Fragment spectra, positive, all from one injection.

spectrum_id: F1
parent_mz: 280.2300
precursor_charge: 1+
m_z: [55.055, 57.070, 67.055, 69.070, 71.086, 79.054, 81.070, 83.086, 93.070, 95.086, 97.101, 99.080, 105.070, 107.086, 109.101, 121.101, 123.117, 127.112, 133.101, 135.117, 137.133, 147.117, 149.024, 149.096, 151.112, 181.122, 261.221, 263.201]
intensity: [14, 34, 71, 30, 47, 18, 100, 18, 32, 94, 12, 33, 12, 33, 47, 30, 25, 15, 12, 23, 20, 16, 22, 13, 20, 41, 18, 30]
Fragments with one fitting formula: 79.054 C6H7+, 71.086 C5H11+, 69.070 C5H9+, 67.055 C5H7+, 57.070 C4H9+, 55.055 C4H7+. Observed at 293 s.

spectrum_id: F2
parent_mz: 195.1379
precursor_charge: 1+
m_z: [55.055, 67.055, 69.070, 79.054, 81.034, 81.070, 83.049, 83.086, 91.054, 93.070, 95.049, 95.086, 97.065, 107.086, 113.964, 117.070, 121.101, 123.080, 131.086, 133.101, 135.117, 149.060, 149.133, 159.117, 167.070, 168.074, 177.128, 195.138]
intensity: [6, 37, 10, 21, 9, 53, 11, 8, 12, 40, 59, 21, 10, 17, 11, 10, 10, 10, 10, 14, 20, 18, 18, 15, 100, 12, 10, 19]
The ion is C12H19O2+. Estimated probability 1.00. Observed at 293 s.
Assigned peaks: m/z 55.055 C4H7+ loss of C8H12O2; m/z 67.055 C5H7+ loss of C7H12O2; m/z 69.070 C5H9+ loss of C7H10O2; m/z 79.054 C6H7+ loss of C6H12O2; m/z 81.034 C5H5O+ loss of C7H14O; m/z 81.070 C6H9+ loss of C6H10O2; m/z 83.049 C5H7O+ loss of C7H12O; m/z 83.086 C6H11+ loss of C6H8O2; m/z 91.054 C7H7+ loss of C5H12O2; m/z 93.070 C7H9+ loss of C5H10O2; m/z 95.049 C6H7O+ loss of C6H12O; m/z 95.086 C7H11+ loss of C5H8O2; m/z 97.065 C6H9O+ loss of C6H10O; m/z 107.086 C8H11+ loss of C4H8O2; m/z 117.070 C9H9+ loss of C3H10O2; m/z 121.101 C9H13+ loss of C3H6O2; m/z 123.080 C8H11O+ loss of C4H8O; m/z 131.086 C10H11+ loss of C2H8O2; m/z 133.101 C10H13+ loss of C2H6O2; m/z 135.117 C10H15+ loss of C2H4O2; m/z 149.133 C11H17+ loss of CH2O2; m/z 159.117 C12H15+ loss of 2 H2O; m/z 177.128 C12H17O+ loss of H2O; m/z 195.138 precursor

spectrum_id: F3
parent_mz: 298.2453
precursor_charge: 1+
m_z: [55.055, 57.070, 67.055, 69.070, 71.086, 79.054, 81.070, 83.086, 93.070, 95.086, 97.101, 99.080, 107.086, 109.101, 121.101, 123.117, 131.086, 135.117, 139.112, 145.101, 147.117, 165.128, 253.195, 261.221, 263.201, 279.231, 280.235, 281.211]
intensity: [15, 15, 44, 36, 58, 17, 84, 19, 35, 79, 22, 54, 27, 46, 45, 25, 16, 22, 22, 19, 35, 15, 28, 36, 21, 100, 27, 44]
Ion formula probably C18H33O3+. What was isolated is the M+1 isotope of that ion. Estimated probability 0.62. Observed at 294 s.

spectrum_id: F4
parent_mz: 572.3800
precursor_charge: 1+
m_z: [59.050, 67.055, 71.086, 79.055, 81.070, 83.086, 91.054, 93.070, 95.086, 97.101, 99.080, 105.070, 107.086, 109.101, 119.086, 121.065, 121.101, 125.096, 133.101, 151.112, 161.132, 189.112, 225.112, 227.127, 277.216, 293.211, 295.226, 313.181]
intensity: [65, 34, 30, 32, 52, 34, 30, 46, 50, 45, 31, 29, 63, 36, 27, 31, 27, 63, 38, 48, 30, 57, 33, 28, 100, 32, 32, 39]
Tentative formulas, best first: C30H54NO9+, score 0.67. If C30H54NO9+: assigned ions: 313.181 C20H25O3+, 295.226 C18H31O3+, 293.211 C18H29O3+, 277.216 C18H29O2+, 227.127 C12H19O4+, 225.112 C12H17O4+, 189.112 C9H17O4+, 161.132 C12H17+, 151.112 C10H15O+, 133.101 C10H13+, 125.096 C8H13O+, 121.101 C9H13+, 121.065 C8H9O+, 119.086 C9H11+, 109.101 C8H13+, 107.086 C8H11+, 105.070 C8H9+, 99.080 C6H11O+, 97.101 C7H13+, 95.086 C7H11+, 93.070 C7H9+, 91.054 C7H7+, 83.086 C6H11+, 81.070 C6H9+, 79.055 C6H7+, 71.086 C5H11+, 67.055 C5H7+, 59.050 C3H7O+. Observed at 294 s.

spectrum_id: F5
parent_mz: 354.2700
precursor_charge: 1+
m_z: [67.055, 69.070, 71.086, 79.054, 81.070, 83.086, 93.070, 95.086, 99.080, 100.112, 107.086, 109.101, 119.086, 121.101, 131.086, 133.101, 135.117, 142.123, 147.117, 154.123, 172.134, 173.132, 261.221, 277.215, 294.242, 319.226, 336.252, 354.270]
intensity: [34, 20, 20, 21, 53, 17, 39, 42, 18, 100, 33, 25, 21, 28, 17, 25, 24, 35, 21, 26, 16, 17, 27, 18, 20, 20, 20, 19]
Fragments with one fitting formula: 147.117 C11H15+, 135.117 C10H15+, 133.101 C10H13+, 131.086 C10H11+, 121.101 C9H13+, 119.086 C9H11+, 109.101 C8H13+, 107.086 C8H11+, 100.112 C6H14N+, 95.086 C7H11+, 93.070 C7H9+, 83.086 C6H11+, 81.070 C6H9+, 79.054 C6H7+, 71.086 C5H11+, 69.070 C5H9+, 67.055 C5H7+. Observed at 294 s.

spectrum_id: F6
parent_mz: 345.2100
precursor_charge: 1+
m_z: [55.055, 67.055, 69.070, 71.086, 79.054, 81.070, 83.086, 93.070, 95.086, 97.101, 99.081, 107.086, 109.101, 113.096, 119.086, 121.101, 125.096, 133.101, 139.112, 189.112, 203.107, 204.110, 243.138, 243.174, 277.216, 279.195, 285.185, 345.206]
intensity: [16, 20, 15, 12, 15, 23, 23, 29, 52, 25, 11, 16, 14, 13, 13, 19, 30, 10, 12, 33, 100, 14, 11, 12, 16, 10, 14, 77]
Fragments with one fitting formula: 133.101 C10H13+, 121.101 C9H13+, 119.086 C9H11+, 109.101 C8H13+, 107.086 C8H11+, 97.101 C7H13+, 95.086 C7H11+, 93.070 C7H9+, 83.086 C6H11+, 81.070 C6H9+, 79.054 C6H7+, 71.086 C5H11+, 69.070 C5H9+, 67.055 C5H7+, 55.055 C4H7+. Observed at 295 s.

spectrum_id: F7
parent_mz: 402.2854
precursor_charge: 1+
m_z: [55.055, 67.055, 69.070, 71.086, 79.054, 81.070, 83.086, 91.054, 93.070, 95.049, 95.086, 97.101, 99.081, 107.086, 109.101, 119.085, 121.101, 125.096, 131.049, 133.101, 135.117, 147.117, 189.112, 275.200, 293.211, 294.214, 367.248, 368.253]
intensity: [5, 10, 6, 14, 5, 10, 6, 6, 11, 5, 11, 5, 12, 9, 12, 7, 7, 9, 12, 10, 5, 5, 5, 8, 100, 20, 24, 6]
Tentatively the lipid MG 18:3;O2 (C21H36O6, [M+NH4]+). Estimated probability 0.50. Observed at 295 s.
Assigned peaks: m/z 55.055 C4H7+; m/z 67.055 C5H7+; m/z 69.070 C5H9+; m/z 71.086 C5H11+; m/z 79.054 C6H7+; m/z 81.070 C6H9+; m/z 83.086 C6H11+; m/z 91.054 C7H7+; m/z 93.070 C7H9+; m/z 95.049 C6H7O+; m/z 95.086 C7H11+; m/z 97.101 C7H13+; m/z 99.081 C6H11O+; m/z 107.086 C8H11+; m/z 109.101 C8H13+; m/z 119.085 C9H11+; m/z 121.101 C9H13+; m/z 125.096 C8H13O+; m/z 131.049 C9H7O+; m/z 133.101 C10H13+; m/z 135.117 C10H15+; m/z 147.117 C11H15+; m/z 189.112 C9H17O4+; m/z 275.200 C18H27O2+ loss of C3H13NO4; m/z 293.211 C18H29O3+ loss of C3H11NO3; m/z 367.248 C21H35O5+ loss of H2O + NH3

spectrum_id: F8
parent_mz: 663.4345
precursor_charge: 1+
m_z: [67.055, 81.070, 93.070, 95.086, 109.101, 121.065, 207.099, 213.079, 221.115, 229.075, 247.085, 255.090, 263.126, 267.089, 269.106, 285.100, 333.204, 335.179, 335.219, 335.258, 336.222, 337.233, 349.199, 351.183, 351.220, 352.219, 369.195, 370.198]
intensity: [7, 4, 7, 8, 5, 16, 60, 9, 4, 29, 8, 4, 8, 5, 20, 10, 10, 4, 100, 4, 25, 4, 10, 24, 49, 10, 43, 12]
Fragments with one fitting formula: 121.065 C8H9O+, 109.101 C8H13+, 95.086 C7H11+, 93.070 C7H9+, 67.055 C5H7+. Observed at 295 s.

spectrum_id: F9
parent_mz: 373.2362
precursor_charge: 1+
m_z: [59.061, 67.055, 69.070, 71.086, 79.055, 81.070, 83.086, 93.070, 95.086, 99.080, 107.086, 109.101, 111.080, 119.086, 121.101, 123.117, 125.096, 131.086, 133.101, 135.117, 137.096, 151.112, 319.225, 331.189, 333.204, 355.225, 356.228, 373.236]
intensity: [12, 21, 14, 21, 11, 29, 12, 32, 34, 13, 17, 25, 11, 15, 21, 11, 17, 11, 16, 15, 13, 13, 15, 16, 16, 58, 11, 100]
Ion formula probably C23H33O4+. A better scan would help confirm this. Estimated probability 0.84. Observed at 296 s.
Assigned peaks: m/z 67.055 C5H7+; m/z 69.070 C5H9+; m/z 71.086 C5H11+; m/z 79.055 C6H7+; m/z 81.070 C6H9+; m/z 83.086 C6H11+; m/z 93.070 C7H9+; m/z 95.086 C7H11+; m/z 99.080 C6H11O+; m/z 107.086 C8H11+; m/z 109.101 C8H13+; m/z 111.080 C7H11O+; m/z 119.086 C9H11+; m/z 121.101 C9H13+; m/z 123.117 C9H15+; m/z 125.096 C8H13O+; m/z 131.086 C10H11+; m/z 133.101 C10H13+; m/z 135.117 C10H15+; m/z 137.096 C9H13O+; m/z 151.112 C10H15O+; m/z 319.225 C20H31O3+ loss of C3H2O; m/z 331.189 C20H27O4+ loss of C3H6; m/z 333.204 C20H29O4+ loss of C3H4; m/z 373.236 precursor

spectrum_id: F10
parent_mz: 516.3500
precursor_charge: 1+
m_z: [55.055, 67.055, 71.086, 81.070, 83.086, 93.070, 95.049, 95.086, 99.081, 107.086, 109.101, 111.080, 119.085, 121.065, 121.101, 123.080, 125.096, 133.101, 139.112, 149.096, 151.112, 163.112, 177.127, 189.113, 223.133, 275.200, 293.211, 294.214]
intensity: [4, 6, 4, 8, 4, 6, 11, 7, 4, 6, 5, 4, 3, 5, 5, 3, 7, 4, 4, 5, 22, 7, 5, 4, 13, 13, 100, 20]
Tentative formulas, best first: C27H50NO8+, score 0.11. Fragments with one fitting formula: 109.101 C8H13+, 107.086 C8H11+, 95.086 C7H11+, 93.070 C7H9+, 81.070 C6H9+, 67.055 C5H7+. Observed at 296 s.

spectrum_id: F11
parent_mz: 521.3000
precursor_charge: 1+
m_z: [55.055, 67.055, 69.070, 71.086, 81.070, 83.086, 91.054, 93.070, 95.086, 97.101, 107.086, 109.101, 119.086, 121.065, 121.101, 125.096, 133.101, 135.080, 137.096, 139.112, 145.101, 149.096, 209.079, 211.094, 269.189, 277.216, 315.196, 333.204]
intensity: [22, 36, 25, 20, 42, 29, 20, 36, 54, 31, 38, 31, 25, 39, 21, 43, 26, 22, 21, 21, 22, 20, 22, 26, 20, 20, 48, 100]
Fragments with one fitting formula: 149.096 C10H13O+, 145.101 C11H13+, 137.096 C9H13O+, 133.101 C10H13+, 121.101 C9H13+, 121.065 C8H9O+, 119.086 C9H11+, 109.101 C8H13+, 107.086 C8H11+, 97.101 C7H13+, 95.086 C7H11+, 93.070 C7H9+, 91.054 C7H7+, 83.086 C6H11+, 81.070 C6H9+, 71.086 C5H11+, 69.070 C5H9+, 67.055 C5H7+, 55.055 C4H7+. Often a marker: 91.054 (benzyl or tropylium); isomers are possible. Observed at 296 s.

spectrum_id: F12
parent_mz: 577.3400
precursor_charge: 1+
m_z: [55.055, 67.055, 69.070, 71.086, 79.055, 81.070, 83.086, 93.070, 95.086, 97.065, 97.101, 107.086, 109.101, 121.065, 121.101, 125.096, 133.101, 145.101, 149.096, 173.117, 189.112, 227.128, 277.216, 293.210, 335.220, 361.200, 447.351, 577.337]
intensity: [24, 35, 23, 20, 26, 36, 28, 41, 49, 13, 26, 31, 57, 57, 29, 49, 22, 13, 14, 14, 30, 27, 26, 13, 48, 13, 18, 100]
Tentative formulas, best first: C29H53O9S+, score 0.16; C32H49O9+, score 0.11. Fragments with one fitting formula: 145.101 C11H13+, 133.101 C10H13+, 121.101 C9H13+, 121.065 C8H9O+, 109.101 C8H13+, 107.086 C8H11+, 97.101 C7H13+, 95.086 C7H11+, 93.070 C7H9+, 83.086 C6H11+, 81.070 C6H9+, 79.055 C6H7+, 71.086 C5H11+, 69.070 C5H9+, 67.055 C5H7+, 55.055 C4H7+. Observed at 296 s.

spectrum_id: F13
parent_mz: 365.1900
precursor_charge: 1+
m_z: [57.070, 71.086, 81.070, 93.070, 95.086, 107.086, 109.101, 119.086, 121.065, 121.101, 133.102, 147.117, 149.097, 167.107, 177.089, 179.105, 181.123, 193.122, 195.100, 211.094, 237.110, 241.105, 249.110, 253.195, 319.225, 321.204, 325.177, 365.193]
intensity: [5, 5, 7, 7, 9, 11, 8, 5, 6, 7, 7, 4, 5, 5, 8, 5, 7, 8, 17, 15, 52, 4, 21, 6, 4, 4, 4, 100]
Fragments with one fitting formula: 149.097 C10H13O+, 147.117 C11H15+, 133.102 C10H13+, 121.101 C9H13+, 121.065 C8H9O+, 119.086 C9H11+, 109.101 C8H13+, 107.086 C8H11+, 95.086 C7H11+, 93.070 C7H9+, 81.070 C6H9+, 71.086 C5H11+, 57.070 C4H9+. Observed at 297 s.

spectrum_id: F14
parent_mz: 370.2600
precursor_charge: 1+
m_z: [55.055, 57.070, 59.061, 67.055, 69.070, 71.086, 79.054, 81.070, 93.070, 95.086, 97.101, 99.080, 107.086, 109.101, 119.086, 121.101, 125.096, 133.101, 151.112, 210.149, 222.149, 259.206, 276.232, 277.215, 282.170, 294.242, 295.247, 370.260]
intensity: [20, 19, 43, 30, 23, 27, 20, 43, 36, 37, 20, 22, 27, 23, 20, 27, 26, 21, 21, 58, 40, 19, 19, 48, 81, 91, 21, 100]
Ion formula probably C20H36NO5+. A better scan would help confirm this. Estimated probability 0.73. Observed at 299 s.
Assigned peaks: m/z 55.055 C4H7+; m/z 57.070 C4H9+; m/z 67.055 C5H7+; m/z 69.070 C5H9+; m/z 71.086 C5H11+; m/z 79.054 C6H7+; m/z 81.070 C6H9+; m/z 93.070 C7H9+; m/z 95.086 C7H11+; m/z 97.101 C7H13+; m/z 99.080 C6H11O+; m/z 107.086 C8H11+; m/z 109.101 C8H13+; m/z 119.086 C9H11+; m/z 121.101 C9H13+; m/z 125.096 C8H13O+; m/z 133.101 C10H13+; m/z 151.112 C10H15O+; m/z 210.149 C12H20NO2+ loss of C8H16O3; m/z 222.149 C13H20NO2+ loss of C7H16O3; m/z 259.206 C18H27O+ loss of C2H9NO4; m/z 276.232 C18H30NO+ loss of C2H6O4; m/z 277.215 C18H29O2+ loss of C2H7NO3; m/z 282.170 C15H24NO4+ loss of C5H12O; m/z 294.242 C18H32NO2+ loss of C2H4O3; m/z 370.260 precursor

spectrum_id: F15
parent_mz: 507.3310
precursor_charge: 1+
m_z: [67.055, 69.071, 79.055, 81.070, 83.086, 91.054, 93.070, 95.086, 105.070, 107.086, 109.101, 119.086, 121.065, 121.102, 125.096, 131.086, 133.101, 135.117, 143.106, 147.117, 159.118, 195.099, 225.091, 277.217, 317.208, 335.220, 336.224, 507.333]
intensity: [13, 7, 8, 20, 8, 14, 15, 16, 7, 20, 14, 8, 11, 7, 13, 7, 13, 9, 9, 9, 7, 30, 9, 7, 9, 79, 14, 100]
Fragments with one fitting formula: 147.117 C11H15+, 135.117 C10H15+, 133.101 C10H13+, 131.086 C10H11+, 121.102 C9H13+, 119.086 C9H11+, 109.101 C8H13+, 107.086 C8H11+, 105.070 C8H9+, 95.086 C7H11+, 93.070 C7H9+, 91.054 C7H7+, 83.086 C6H11+, 81.070 C6H9+, 79.055 C6H7+, 69.071 C5H9+, 67.055 C5H7+. Often a marker: 91.054 (benzyl or tropylium); isomers are possible. Observed at 300 s.

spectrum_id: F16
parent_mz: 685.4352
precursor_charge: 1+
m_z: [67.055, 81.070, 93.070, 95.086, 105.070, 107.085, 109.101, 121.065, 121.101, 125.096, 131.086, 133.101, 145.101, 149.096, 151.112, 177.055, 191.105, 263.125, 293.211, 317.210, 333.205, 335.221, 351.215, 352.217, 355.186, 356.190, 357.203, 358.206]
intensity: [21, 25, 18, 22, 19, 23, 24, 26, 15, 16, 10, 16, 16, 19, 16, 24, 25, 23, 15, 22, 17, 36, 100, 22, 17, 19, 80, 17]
Fragments with one fitting formula: 145.101 C11H13+, 133.101 C10H13+, 131.086 C10H11+, 121.101 C9H13+, 109.101 C8H13+, 107.085 C8H11+, 105.070 C8H9+, 95.086 C7H11+, 93.070 C7H9+, 81.070 C6H9+, 67.055 C5H7+. Observed at 300 s.

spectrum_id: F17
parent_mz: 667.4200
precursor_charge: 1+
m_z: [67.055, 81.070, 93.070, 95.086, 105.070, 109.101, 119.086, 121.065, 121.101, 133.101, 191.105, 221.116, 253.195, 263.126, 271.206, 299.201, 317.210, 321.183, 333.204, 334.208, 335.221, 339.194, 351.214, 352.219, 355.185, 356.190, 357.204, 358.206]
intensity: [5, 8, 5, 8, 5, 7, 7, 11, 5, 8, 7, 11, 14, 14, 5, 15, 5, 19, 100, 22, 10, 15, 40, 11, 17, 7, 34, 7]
Fragments with one fitting formula: 133.101 C10H13+, 121.101 C9H13+, 119.086 C9H11+, 109.101 C8H13+, 105.070 C8H9+, 95.086 C7H11+, 93.070 C7H9+, 81.070 C6H9+, 67.055 C5H7+. Observed at 300 s.

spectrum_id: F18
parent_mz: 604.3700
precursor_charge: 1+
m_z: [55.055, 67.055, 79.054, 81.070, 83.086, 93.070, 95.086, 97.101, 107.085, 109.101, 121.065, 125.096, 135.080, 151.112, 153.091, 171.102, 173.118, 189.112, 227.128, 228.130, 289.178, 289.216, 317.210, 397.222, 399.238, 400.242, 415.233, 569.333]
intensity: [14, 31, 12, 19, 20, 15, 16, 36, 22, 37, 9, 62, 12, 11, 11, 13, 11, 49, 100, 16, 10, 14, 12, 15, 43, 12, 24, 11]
Ion formula probably C30H54NO11+. Observed at 302 s.
Assigned peaks: m/z 55.055 C4H7+; m/z 67.055 C5H7+; m/z 79.054 C6H7+; m/z 81.070 C6H9+; m/z 83.086 C6H11+; m/z 93.070 C7H9+; m/z 95.086 C7H11+; m/z 97.101 C7H13+; m/z 107.085 C8H11+; m/z 109.101 C8H13+; m/z 121.065 C8H9O+; m/z 125.096 C8H13O+; m/z 135.080 C9H11O+; m/z 151.112 C10H15O+; m/z 153.091 C9H13O2+; m/z 171.102 C9H15O3+; m/z 173.118 C9H17O3+; m/z 189.112 C9H17O4+; m/z 227.128 C12H19O4+; m/z 289.216 C19H29O2+; m/z 317.210 C20H29O3+; m/z 397.222 C21H33O7+; m/z 399.238 C21H35O7+; m/z 415.233 C21H35O8+ loss of C9H19NO3; m/z 569.333 C30H49O10+ loss of H2O + NH3

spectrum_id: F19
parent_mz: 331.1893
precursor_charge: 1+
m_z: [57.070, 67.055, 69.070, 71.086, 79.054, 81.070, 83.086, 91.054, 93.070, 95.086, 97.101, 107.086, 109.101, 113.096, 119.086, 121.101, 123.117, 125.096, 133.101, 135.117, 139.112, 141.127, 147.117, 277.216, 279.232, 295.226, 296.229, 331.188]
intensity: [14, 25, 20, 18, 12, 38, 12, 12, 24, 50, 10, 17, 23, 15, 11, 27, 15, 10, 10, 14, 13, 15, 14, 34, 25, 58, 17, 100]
C18H28NaO4+; most likely C18H28O4 as [M+Na]+. No structure assigned. Estimated probability 0.75. Observed at 303 s.
Assigned peaks: m/z 57.070 C4H9+; m/z 67.055 C5H7+; m/z 69.070 C5H9+; m/z 71.086 C5H11+; m/z 79.054 C6H7+; m/z 81.070 C6H9+; m/z 83.086 C6H11+; m/z 91.054 C7H7+; m/z 93.070 C7H9+; m/z 95.086 C7H11+; m/z 97.101 C7H13+; m/z 107.086 C8H11+; m/z 109.101 C8H13+; m/z 113.096 C7H13O+; m/z 119.086 C9H11+; m/z 121.101 C9H13+; m/z 123.117 C9H15+; m/z 125.096 C8H13O+; m/z 133.101 C10H13+ loss of C8H15NaO4; m/z 135.117 C10H15+ loss of C8H13NaO4; m/z 139.112 C9H15O+ loss of C9H13NaO3; m/z 141.127 C9H17O+ loss of C9H11NaO3; m/z 147.117 C11H15+ loss of C7H13NaO4; m/z 331.188 precursor

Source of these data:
Mass spectrometer: Q Exactive
Study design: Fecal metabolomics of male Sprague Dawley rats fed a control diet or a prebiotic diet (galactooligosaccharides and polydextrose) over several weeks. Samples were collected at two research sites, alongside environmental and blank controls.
Run details: run type: medium control; material: bedding
Study: ONR RatStudy
Tags: Sleep Deprivation
